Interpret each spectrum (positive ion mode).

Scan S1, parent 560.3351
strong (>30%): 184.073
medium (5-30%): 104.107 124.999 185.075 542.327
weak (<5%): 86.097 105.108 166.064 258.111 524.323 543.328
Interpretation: Ion C28H51NO8P+, likely [M+H]+ of C28H50NO8P; structure open. Class: Glycerophospholipids. Estimated probability 0.99. Retention 6.3 min.
Annotated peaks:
- 124.999: C2H6O4P+
- 104.107: C5H14NO+

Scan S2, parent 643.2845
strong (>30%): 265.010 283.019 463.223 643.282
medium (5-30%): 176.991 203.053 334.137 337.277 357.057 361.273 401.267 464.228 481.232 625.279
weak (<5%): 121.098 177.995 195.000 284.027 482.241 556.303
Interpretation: A weak lead: LPI 20:4, C29H49O12P, [M+Na]+. Estimated probability 0.57. Retention 6.7 min.
Annotated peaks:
- 643.282: C29H49NaO12P+ (precursor)
- 481.232: C23H39NaO7P+
- 464.228: C23H38NaO6P+•
- 463.223: C23H37NaO6P+
- 361.273: C23H37O3+
- 283.019: C6H13NaO9P+
- 203.053: C6H12NaO6+
- 176.991: C3H7NaO5P+

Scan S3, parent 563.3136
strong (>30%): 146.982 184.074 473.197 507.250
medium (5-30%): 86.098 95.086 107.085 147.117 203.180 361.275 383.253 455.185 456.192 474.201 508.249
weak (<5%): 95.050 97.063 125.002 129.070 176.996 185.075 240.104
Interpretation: Neutral losses: C4H8 to 507.250. Fragments with one fitting formula: 147.117 C11H15+, 95.086 C7H11+. Formula: undetermined. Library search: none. Retention 6.8 min.

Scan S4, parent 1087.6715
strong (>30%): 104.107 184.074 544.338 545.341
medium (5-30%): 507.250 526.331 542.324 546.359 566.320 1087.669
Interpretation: Composition C56H101N2O14P2+; not identified further. Much of the strong signal is not assigned to this ion. Retention 6.9 min.

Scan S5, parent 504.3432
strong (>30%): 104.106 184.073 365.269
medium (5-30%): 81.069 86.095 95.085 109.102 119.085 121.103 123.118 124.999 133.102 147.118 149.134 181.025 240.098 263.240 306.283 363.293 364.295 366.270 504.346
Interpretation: Composition C24H52NNaO6P+; not identified further. A better scan would help confirm this. Retention 7.0 min.

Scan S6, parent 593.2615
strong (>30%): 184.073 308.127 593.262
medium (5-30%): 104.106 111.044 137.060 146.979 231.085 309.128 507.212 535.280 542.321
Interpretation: Fragments with one fitting formula: 137.060 C8H9O2+, 111.044 C6H7O2+. Formula: undetermined. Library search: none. Retention 7.3 min.

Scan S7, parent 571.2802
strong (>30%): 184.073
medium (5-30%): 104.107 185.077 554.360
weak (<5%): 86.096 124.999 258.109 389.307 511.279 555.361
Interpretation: Fragments with one fitting formula: 104.107 C5H14NO+. Often a marker: 104.107 (choline); isomers are possible. Ranked ion formulas (unconfirmed): C34H39N2O6+ (score 0.14, explains 80%). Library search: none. Retention 7.3 min.

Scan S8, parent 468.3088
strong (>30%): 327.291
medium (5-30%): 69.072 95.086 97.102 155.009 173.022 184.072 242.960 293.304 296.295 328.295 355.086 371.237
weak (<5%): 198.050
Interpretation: Composition C22H47NO7P+; not identified further. A better scan would help confirm this. Retention 7.3 min.

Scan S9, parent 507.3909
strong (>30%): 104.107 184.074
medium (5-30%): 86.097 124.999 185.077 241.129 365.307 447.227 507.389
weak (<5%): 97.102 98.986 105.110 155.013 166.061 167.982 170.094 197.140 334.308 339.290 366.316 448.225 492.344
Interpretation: Fragments with one fitting formula: 104.107 C5H14NO+, 86.097 C5H12N+. Often a marker: 104.107 (choline); isomers are possible. Formula: undetermined. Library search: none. Retention 7.3 min.

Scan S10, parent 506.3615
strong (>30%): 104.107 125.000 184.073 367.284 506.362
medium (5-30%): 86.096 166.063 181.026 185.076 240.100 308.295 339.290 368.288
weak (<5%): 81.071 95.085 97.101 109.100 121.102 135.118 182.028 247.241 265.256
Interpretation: Composition C26H53NO6P+; not identified further. Class: Glycerophospholipids. Estimated probability 1.00. Retention 7.4 min.
Annotated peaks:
- 506.362: C26H53NO6P+ (precursor)
- 339.290: C21H39O3+
- 308.295: C20H38NO+
- 240.100: C8H19NO5P+
- 181.026: C5H10O5P+
- 166.063: C5H13NO3P+
- 135.118: C10H15+
- 125.000: C2H6O4P+
- 104.107: C5H14NO+
- 95.085: C7H11+
- 86.096: C5H12N+

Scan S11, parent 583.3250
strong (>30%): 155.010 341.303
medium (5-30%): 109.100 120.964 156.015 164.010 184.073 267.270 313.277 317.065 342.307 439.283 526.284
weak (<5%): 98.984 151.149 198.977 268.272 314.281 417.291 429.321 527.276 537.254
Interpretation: Likely the lipid LPI 18:0 (C27H53O12P, [M+H-H2O]+). A better scan would help confirm this. Estimated probability 0.74. Retention 7.5 min.
Annotated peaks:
- 439.283: C21H44O7P+
- 155.010: C3H8O5P+
- 151.149: C11H19+
- 98.984: H4O4P+

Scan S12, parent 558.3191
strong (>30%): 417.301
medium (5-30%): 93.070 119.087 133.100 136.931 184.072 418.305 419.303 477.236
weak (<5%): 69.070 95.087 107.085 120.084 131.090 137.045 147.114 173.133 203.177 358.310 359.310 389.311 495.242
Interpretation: Tentative composition C28H49NO8P+. This spectrum alone may not be enough to confirm it. Estimated probability 0.70. Retention 7.5 min.
Annotated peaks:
- 417.301: C26H41O4+
- 358.310: C24H40NO+
- 133.100: C10H13+
- 107.085: C8H11+
- 93.070: C7H9+

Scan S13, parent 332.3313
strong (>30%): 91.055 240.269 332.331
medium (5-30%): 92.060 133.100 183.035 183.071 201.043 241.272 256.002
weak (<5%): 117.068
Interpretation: Likely Benzyl-dimethyl-tetradecylammonium, CCCCCCCCCCCCCC[N+](C)(C)Cc1ccccc1 or a close isomer (C23H42N, [M]+). Class: Benzene and substituted derivatives. A better scan would help confirm this. Estimated probability 0.86. Retention 7.7 min.
Annotated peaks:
- 332.331: C23H42N+ (precursor)
- 240.269: C16H34N+ (loss of C7H8)
- 91.055: C7H7+
Structure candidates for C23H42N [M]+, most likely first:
- 0.86 Benzyl-dimethyl-tetradecylammonium, CCCCCCCCCCCCCC[N+](C)(C)Cc1ccccc1
- 0.14 none of these

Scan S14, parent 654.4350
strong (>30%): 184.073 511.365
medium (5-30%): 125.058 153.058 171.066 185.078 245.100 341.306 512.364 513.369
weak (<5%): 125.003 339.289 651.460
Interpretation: Tentative composition C32H65NO10P+. Estimated probability 0.64. Retention 7.8 min.
Annotated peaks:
- 512.364: C29H53O5P+•
- 511.365: C29H51O7+
- 341.306: C21H41O3+
- 339.289: C21H39O3+
- 171.066: C8H11O4+
- 153.058: C11H7N+•

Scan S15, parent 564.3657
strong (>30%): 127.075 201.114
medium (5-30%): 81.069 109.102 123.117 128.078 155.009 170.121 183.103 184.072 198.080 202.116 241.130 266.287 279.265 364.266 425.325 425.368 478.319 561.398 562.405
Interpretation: Fragments with one fitting formula: 127.075 C7H11O2+, 123.117 C9H15+. Formula: undetermined. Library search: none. Retention 7.8 min.

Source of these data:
Source given for the study: food metagenome
Acquired on: maXis
Preparation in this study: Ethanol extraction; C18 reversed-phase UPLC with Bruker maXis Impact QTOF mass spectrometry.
Material: food
Method: C18 RP-UPLC, Bruker maXis Impact QTOF
Extract: ethanol
Title: ONR - Human Diet - QTOF
Keywords: food
